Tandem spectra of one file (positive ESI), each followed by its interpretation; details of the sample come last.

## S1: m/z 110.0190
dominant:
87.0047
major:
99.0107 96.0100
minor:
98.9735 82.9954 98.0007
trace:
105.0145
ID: Likely magnesium adduct ion: MgC2H7O2Na+. Observed at 2.6 min.

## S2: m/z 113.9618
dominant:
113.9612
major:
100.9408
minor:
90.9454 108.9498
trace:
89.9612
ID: Likely inorganic or metal-containing ion. A better scan would help confirm this. Observed at 2.6 min.

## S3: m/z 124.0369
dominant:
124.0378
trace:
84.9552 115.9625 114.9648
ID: Likely inorganic or metal-containing ion. A better scan would help confirm this. Observed at 2.6 min.

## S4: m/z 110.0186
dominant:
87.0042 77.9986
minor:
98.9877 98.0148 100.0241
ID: Likely magnesium adduct ion: MgC2H7O2Na+. A better scan would help confirm this. Observed at 2.7 min.

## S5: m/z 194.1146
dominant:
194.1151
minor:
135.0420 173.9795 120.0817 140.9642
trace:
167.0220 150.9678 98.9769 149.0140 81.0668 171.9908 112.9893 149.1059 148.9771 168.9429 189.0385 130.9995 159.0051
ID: Best ion formula, uncertain: C9H17NNaO2+. Another ion of the same compound would help confirm this. Observed at 2.8 min.

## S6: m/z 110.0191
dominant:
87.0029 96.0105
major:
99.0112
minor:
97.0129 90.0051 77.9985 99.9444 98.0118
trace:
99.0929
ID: Likely magnesium adduct ion: MgC2H7O2Na+. Observed at 2.8 min.

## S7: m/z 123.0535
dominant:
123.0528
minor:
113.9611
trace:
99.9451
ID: Likely inorganic or metal-containing ion. Observed at 2.8 min.

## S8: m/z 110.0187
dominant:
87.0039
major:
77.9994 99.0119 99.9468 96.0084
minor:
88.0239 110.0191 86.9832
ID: Likely magnesium adduct ion: MgC2H7O2Na+. A better scan would help confirm this. Observed at 2.8 min.

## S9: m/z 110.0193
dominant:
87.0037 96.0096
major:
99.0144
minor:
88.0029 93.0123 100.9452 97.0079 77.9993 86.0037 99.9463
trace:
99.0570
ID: Likely magnesium adduct ion: MgC2H7O2Na+. Observed at 2.9 min.

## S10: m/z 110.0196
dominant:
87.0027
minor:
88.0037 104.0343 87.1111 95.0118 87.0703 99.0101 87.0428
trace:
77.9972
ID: Likely magnesium adduct ion: MgC2H7O2Na+. A better scan would help confirm this. Observed at 2.9 min.

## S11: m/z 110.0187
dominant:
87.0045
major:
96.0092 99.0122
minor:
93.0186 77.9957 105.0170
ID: Likely magnesium adduct ion: MgC2H7O2Na+. Observed at 2.9 min.

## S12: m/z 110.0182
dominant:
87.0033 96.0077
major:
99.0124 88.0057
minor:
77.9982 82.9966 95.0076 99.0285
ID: Likely magnesium adduct ion: MgC2H7O2Na+. Observed at 2.9 min.

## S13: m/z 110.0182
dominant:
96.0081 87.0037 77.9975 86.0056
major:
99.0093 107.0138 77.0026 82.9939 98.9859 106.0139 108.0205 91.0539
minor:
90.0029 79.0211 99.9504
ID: Likely magnesium adduct ion: MgC2H7O2Na+. A better scan would help confirm this. Observed at 3.0 min.

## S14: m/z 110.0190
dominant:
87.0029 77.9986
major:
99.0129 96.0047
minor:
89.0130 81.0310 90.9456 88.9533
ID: Likely magnesium adduct ion: MgC2H7O2Na+. Observed at 3.0 min.

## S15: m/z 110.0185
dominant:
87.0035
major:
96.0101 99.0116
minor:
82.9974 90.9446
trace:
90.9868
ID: Likely magnesium adduct ion: MgC2H7O2Na+. Observed at 3.0 min.

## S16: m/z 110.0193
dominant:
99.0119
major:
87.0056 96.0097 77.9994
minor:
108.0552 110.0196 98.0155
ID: Likely magnesium adduct ion: MgC2H7O2Na+. Observed at 3.0 min.

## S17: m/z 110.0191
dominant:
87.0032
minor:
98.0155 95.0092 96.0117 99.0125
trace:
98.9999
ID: Likely magnesium adduct ion: MgC2H7O2Na+. Observed at 3.0 min.

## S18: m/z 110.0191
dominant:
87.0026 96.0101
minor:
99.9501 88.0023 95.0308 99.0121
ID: Likely magnesium adduct ion: MgC2H7O2Na+. A better scan would help confirm this. Observed at 3.0 min.

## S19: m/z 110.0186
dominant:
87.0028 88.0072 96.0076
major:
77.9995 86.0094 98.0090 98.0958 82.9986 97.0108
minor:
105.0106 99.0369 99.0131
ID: Likely magnesium adduct ion: MgC2H7O2Na+. Observed at 3.1 min.

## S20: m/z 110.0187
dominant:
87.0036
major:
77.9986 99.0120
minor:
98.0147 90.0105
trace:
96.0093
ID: Likely magnesium adduct ion: MgC2H7O2Na+. Observed at 3.1 min.

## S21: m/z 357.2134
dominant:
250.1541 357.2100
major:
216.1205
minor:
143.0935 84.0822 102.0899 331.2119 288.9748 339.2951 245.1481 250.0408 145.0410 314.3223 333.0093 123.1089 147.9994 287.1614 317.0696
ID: Best ion formula, uncertain: C16H29N4O5+. This spectrum alone may not be enough to confirm it. Observed at 3.1 min.
Peak formulas, by exact mass: 84.0822 = C5H10N+ | 143.0935 = C5H11N4O+ | 145.0410 = C8H5N2O+ | 245.1481 = C11H21N2O4+ loss of C5H8N2O | 250.1541 = C13H20N3O2+ loss of C3H9NO3 | 287.1614 = C13H23N2O5+ loss of C3H6N2 | 357.2100 = precursor

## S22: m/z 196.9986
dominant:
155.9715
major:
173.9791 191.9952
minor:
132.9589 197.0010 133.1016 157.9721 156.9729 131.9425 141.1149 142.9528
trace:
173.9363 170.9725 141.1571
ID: Likely inorganic or metal-containing ion. Observed at 3.2 min.

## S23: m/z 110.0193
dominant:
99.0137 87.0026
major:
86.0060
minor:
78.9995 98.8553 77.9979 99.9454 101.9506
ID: Likely magnesium adduct ion: MgC2H7O2Na+. A better scan would help confirm this. Observed at 3.2 min.

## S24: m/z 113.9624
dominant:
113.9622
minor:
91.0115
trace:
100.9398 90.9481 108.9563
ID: Likely inorganic or metal-containing ion. A better scan would help confirm this. Observed at 3.3 min.

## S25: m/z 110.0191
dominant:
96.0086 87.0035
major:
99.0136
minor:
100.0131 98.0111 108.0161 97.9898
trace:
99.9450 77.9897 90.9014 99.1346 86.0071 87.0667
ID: Likely magnesium adduct ion: MgC2H7O2Na+. Observed at 3.3 min.

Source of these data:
Acquired on: maXis
This injection: run type: blank
Data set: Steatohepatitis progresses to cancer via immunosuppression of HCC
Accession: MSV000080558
